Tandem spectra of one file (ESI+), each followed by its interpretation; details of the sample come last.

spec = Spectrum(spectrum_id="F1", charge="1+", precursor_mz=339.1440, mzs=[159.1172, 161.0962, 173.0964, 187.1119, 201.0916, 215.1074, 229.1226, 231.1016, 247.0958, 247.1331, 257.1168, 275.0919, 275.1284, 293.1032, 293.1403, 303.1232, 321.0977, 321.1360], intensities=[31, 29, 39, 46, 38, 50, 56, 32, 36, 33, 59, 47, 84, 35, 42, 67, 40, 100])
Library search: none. Formula: undetermined. By mass alone: 159.1172 C12H15+. RT = 4.1 min

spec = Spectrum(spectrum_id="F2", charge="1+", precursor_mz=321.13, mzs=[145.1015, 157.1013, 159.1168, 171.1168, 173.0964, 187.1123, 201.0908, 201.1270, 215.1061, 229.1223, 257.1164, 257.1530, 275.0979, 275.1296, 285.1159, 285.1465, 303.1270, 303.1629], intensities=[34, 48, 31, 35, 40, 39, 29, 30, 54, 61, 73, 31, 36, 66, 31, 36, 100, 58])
Probably not a sample metabolite as such: calcium adduct ion, CaC17H26OCl+. RT = 4.2 min

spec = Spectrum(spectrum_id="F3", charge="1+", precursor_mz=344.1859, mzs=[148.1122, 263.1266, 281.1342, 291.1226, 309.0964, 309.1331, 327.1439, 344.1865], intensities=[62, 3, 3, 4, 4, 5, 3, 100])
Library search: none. Formula: undetermined. By mass alone: 148.1122 C10H14N+. RT = 4.1 min

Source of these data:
Source given for the study: environmental samples
Instrument: Q Exactive
Run details: material: seawater dissolved organic matter; latitude and longitude as deposited: 34.85 N, 121.44 W; extract: PPL solid-phase extraction, methanol elution; method: C18 reverse phase, positive ESI, Q Exactive
Study: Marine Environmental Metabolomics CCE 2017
